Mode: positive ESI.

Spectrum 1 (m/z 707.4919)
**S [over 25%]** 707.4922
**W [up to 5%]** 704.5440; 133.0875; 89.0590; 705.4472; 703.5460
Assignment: Tentative composition C35H72NaO12+. Another ion of the same compound would help confirm this. Retention time: 6.8 min.

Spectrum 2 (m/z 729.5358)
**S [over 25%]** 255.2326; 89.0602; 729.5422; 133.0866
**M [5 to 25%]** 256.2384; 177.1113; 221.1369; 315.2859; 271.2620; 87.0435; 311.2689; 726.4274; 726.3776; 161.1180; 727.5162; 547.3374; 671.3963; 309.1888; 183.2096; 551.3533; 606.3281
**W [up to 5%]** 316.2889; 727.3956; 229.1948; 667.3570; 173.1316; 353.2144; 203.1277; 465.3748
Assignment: Low-mass fragments fit 161.1180 C8H17O3+, 133.0866 C6H13O3+, 89.0602 C4H9O2+, 87.0435 C4H7O2+. Retention time: 6.8 min.

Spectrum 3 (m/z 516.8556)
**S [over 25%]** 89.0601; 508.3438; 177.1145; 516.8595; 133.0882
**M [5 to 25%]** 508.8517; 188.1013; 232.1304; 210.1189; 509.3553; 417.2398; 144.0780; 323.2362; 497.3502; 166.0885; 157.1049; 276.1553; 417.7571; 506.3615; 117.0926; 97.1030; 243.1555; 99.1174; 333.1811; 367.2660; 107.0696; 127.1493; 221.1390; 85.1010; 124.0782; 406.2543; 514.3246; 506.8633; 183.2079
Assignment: Low-mass fragments fit 107.0696 C4H11O3+, 99.1174 C7H15+, 89.0601 C4H9O2+, 85.1010 C6H13+. Retention time: 6.7 min.

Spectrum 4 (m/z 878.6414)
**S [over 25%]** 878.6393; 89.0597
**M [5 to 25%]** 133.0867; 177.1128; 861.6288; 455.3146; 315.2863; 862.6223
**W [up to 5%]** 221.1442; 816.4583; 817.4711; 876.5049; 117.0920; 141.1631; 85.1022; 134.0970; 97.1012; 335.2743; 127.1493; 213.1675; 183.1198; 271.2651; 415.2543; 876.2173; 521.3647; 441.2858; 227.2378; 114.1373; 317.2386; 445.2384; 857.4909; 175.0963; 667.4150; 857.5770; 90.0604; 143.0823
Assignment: Tentative composition C43H92NO16+. Retention time: 6.7 min.
Ranked candidates for C43H88O16 [M+NH4]+: CCCCCCCCCCCCCOCCOCCOCCOCCOCCOCCOCCOCCOCCOCCOCCOCCOCCOCCOCCO, p=0.38; none of these, p=0.62
Assigned peaks: m/z 878.6393 C43H92NO16+ (precursor); m/z 455.3146 C29H43O4+; m/z 441.2858 C24H41O7+; m/z 415.2543 C18H39O10+; m/z 335.2743 C25H35+; m/z 227.2378 C15H31O+; m/z 177.1128 C8H17O4+; m/z 175.0963 C8H15O4+; m/z 141.1631 C10H21+; m/z 133.0867 C6H13O3+; m/z 117.0920 C6H13O2+; m/z 97.1012 C7H13+; m/z 89.0597 C4H9O2+; m/z 85.1022 C6H13+

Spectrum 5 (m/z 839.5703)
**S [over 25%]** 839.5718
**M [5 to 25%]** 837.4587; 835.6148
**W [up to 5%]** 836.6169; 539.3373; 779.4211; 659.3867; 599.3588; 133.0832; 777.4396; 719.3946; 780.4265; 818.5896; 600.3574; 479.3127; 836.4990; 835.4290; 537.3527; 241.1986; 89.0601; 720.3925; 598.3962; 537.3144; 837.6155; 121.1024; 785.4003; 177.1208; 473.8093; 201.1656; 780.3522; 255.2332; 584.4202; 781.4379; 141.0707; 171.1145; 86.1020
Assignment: Tentative composition C41H84NaO15+. Another ion of the same compound would help confirm this. Retention time: 6.7 min.

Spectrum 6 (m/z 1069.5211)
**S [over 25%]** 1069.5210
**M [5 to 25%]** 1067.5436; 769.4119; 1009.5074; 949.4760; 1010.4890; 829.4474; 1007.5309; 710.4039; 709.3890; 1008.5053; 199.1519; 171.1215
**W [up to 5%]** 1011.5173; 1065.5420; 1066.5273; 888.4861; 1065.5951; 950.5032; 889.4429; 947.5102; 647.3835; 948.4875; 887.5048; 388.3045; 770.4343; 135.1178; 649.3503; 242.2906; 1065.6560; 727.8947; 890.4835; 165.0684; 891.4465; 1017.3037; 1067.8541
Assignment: Tentative composition C51H82NaO22+. This scan alone may not settle the call. Retention time: 6.6 min.

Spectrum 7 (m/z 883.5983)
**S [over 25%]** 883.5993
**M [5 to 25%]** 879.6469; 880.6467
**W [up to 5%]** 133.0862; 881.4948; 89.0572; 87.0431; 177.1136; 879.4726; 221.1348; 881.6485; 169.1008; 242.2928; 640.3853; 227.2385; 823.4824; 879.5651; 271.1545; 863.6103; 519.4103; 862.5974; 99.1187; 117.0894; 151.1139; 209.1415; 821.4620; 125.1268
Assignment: Tentative composition C43H88NaO16+. Another ion of the same compound would help confirm this. Retention time: 6.7 min.

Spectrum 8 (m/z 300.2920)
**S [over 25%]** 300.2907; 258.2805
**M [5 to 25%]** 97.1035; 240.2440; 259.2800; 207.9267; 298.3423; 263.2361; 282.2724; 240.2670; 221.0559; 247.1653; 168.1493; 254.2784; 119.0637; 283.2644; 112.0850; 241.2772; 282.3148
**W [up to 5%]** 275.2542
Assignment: Precursor loses C2H2O to 258.2805. Retention time: 6.7 min.

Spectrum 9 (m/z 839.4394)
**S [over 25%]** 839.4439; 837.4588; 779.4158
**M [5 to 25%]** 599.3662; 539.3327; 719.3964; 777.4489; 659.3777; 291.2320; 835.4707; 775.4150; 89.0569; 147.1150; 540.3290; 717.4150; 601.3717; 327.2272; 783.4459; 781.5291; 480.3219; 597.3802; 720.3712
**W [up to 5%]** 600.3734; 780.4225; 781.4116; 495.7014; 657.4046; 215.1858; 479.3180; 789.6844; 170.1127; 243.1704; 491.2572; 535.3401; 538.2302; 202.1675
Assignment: Tentative composition C41H68NaO16+. This scan alone may not settle the call. Retention time: 6.7 min.
Assigned peaks: m/z 839.4439 C41H68NaO16+ (precursor); m/z 783.4459 C39H68NaO14+ loss of C2O2; m/z 780.4225 C39H65NaO14+•; m/z 779.4158 C39H64NaO14+ loss of C2H4O2; m/z 775.4150 C38H63O16+ loss of C3H5Na; m/z 717.4150 C38H62NaO11+ loss of C3H6O5; m/z 659.3777 C35H56NaO10+ loss of C6H12O6; m/z 657.4046 C31H61O14+ loss of C10H7NaO2; m/z 599.3662 C28H55O13+; m/z 597.3802 C34H54NaO7+; m/z 539.3327 C31H48NaO6+; m/z 535.3401 C32H48NaO5+; m/z 480.3219 C29H45NaO4+•; m/z 291.2320 C19H31O2+

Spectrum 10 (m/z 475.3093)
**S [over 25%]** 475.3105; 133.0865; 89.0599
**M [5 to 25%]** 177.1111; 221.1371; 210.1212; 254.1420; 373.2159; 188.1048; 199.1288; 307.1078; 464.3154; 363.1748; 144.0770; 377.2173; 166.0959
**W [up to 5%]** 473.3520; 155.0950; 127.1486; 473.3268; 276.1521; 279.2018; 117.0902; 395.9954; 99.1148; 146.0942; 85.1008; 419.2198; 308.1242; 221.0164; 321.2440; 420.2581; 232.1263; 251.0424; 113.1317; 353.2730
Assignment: Low-mass fragments fit 133.0865 C6H13O3+, 127.1486 C9H19+, 113.1317 C8H17+, 89.0599 C4H9O2+, 85.1008 C6H13+. Retention time: 6.7 min.

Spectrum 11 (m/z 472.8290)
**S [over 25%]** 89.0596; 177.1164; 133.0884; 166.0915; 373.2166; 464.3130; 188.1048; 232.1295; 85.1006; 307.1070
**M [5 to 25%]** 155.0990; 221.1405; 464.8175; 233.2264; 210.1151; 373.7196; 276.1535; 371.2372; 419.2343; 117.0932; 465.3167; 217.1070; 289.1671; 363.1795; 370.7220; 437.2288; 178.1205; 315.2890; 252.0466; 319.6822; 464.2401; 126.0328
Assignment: Low-mass fragments fit 89.0596 C4H9O2+, 85.1006 C6H13+. Retention time: 6.7 min.

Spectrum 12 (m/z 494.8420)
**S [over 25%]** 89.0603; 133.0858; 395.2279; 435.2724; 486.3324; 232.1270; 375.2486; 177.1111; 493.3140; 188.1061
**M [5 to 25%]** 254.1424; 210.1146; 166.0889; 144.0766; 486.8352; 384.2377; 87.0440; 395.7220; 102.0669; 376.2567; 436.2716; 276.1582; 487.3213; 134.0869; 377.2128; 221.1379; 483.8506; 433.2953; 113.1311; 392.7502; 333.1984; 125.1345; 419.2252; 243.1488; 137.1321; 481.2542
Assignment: Low-mass fragments fit 137.1321 C10H17+, 89.0603 C4H9O2+, 87.0440 C4H7O2+. Retention time: 6.7 min.

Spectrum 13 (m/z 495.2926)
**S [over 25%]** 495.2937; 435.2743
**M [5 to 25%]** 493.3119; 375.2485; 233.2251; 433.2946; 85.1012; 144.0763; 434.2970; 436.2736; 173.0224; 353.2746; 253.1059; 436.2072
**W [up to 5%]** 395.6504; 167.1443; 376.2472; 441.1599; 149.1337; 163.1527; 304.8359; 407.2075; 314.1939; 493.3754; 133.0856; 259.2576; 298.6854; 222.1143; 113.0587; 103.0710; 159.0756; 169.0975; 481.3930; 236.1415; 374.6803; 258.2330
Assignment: Tentative composition C25H44NaO8+. Retention time: 6.6 min.
Assigned peaks: m/z 495.2937 C25H44NaO8+ (precursor); m/z 433.2946 C24H42NaO5+ loss of CH2O3; m/z 375.2485 C21H36NaO4+ loss of C4H8O4; m/z 133.0856 C6H13O3+; m/z 85.1012 C6H13+

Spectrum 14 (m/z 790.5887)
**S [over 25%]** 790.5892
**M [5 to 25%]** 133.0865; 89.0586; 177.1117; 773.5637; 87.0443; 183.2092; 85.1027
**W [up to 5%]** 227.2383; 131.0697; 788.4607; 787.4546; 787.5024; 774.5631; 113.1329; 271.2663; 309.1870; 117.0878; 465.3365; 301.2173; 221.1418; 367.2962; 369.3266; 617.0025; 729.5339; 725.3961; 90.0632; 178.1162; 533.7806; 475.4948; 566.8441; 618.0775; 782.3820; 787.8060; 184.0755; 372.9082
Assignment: C39H84NO14+; most likely C39H80O14 as [M+NH4]+. No structure assigned. Class: Organooxygen compounds. Retention time: 6.8 min.
Ranked candidates for C39H80O14 [M+NH4]+: CCCCCCCCCCCCCOCCOCCOCCOCCOCCOCCOCCOCCOCCOCCOCCOCCOCCO, p=0.37; CC(C)CCCCCCCCCCOCCOCCOCCOCCOCCOCCOCCOCCOCCOCCOCCOCCOCCO, p=0.06; none of these, p=0.57
Assigned peaks: m/z 790.5892 C39H84NO14+ (precursor); m/z 773.5637 C39H81O14+ loss of NH3; m/z 729.5339 C37H77O13+ loss of C2H7NO; m/z 309.1870 C21H25O2+; m/z 301.2173 C20H29O2+; m/z 227.2383 C15H31O+; m/z 184.0755 C12H10NO+; m/z 177.1117 C8H17O4+; m/z 133.0865 C6H13O3+; m/z 131.0697 C6H11O3+; m/z 113.1329 C8H17+; m/z 87.0443 C4H7O2+

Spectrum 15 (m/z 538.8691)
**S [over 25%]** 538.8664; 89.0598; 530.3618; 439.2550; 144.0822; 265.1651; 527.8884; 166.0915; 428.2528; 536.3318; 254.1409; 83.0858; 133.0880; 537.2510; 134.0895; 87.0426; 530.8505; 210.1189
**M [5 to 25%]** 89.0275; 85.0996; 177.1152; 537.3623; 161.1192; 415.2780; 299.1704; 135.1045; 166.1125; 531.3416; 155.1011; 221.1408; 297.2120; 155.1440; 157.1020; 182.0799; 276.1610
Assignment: Low-mass fragments fit 157.1020 C12H13+, 155.1440 C10H19O+, 89.0598 C4H9O2+, 83.0858 C6H11+. Retention time: 6.7 min.

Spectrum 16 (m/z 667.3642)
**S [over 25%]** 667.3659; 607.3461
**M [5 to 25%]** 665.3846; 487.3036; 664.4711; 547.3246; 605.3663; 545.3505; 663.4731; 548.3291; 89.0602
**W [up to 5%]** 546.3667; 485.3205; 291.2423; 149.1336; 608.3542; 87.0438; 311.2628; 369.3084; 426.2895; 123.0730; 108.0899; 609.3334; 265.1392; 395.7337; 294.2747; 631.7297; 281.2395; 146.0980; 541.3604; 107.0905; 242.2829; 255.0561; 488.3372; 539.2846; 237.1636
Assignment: Precursor loses C2H4O2 to 607.3461, C6H12O6 to 487.3036. Low-mass fragments fit 149.1336 C11H17+, 89.0602 C4H9O2+, 87.0438 C4H7O2+. Retention time: 6.6 min.

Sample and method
Organism: Homo sapiens
MS platform: maXis
Preparation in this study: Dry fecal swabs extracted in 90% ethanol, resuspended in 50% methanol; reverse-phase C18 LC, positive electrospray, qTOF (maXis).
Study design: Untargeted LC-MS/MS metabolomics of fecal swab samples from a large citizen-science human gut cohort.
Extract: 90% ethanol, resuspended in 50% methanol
Material: feces
Clinical group: healthy
Data set: AmericanGut3K dataset
Accession: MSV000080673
